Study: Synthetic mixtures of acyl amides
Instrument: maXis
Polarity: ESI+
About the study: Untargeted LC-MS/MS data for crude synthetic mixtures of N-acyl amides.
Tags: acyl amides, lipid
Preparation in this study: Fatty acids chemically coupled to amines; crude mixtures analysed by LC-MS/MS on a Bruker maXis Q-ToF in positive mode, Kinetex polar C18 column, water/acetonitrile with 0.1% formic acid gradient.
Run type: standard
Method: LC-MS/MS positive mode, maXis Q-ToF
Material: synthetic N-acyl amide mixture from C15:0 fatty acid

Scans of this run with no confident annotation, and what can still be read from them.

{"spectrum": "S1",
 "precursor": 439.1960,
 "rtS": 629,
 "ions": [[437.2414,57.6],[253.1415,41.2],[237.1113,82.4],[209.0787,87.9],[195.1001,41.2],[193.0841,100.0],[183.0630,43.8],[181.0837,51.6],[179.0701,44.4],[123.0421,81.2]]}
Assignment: Unassigned.

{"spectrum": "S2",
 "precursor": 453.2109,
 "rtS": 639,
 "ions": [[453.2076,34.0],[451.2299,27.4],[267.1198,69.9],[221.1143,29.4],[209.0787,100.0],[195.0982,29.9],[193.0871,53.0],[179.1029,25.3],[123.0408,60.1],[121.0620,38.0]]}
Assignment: Fragment formulas: 209.0787 C9H14NaO4+, 193.0871 C11H13O3+, 121.0620 C6H10NaO+. Tentative composition C21H34NaO9+.

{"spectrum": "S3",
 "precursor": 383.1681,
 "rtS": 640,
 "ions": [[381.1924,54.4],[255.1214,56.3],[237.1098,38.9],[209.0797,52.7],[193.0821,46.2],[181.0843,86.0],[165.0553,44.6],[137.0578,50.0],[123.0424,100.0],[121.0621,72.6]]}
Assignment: Fragments: 255.1214 C11H20NaO5+, 181.0843 C8H14NaO3+, 121.0621 C6H10NaO+. Tentative composition C17H28NaO8+.

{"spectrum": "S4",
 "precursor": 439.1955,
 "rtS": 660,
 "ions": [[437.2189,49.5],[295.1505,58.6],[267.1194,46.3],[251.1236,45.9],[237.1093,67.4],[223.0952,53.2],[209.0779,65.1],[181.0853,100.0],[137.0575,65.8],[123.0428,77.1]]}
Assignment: Unknown.

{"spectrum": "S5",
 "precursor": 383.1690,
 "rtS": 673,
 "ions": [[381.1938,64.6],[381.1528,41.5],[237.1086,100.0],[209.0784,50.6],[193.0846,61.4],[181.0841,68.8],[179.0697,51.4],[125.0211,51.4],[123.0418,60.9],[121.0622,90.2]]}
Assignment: Fragments: 193.0846 C9H14NaO3+, 181.0841 C8H14NaO3+, 125.0211 C4H6NaO3+, 121.0622 C6H10NaO+. C17H28NaO8+; most likely C17H28O8 as [M+Na]+. No structure assigned.

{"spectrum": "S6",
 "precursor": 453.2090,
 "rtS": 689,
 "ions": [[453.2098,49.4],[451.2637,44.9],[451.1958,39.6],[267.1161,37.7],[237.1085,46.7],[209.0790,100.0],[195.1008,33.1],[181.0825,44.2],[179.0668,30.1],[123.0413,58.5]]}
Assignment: Tentative composition C21H34NaO9+. This scan alone may not settle the call.

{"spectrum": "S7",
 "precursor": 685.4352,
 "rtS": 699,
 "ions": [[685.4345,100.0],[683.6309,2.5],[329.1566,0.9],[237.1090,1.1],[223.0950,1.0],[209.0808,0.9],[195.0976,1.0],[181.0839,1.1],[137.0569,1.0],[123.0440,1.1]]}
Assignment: Tentative composition C42H63NaO4P+. This ion alone may not settle the call.

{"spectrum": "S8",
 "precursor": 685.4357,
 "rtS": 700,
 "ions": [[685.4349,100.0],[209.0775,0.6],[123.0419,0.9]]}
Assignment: Composition C42H63NaO4P+; not identified further. This ion alone may not settle the call.

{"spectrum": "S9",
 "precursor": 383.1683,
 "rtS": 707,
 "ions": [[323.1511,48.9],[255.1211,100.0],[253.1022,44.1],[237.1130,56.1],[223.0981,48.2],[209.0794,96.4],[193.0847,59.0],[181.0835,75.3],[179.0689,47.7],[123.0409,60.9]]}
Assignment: C17H28NaO8+; most likely C17H28O8 as [M+Na]+. No structure assigned.

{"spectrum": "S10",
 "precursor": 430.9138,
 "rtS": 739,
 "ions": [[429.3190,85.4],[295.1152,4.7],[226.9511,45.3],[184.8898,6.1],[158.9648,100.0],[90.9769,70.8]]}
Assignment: Likely inorganic or metal-containing ion.

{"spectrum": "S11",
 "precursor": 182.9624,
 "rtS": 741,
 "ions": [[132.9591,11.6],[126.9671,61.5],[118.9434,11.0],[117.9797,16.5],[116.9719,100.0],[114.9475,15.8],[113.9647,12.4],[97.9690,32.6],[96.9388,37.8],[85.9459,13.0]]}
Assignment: Likely inorganic or metal-containing ion.

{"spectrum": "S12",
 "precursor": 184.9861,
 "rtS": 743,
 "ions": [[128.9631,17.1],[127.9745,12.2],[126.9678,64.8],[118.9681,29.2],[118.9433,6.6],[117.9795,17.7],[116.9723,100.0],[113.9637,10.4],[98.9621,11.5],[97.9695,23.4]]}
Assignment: Likely inorganic or metal-containing ion.

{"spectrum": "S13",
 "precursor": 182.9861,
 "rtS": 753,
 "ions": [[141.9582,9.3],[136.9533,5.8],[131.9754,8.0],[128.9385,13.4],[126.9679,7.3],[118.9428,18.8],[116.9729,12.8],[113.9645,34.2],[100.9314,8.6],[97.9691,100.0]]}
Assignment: Likely inorganic or metal-containing ion.

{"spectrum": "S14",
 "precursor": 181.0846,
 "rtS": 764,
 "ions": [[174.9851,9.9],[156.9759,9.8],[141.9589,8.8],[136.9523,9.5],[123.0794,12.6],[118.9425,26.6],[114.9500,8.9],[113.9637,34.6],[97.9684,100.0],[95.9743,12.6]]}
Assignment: Likely inorganic or metal-containing ion.
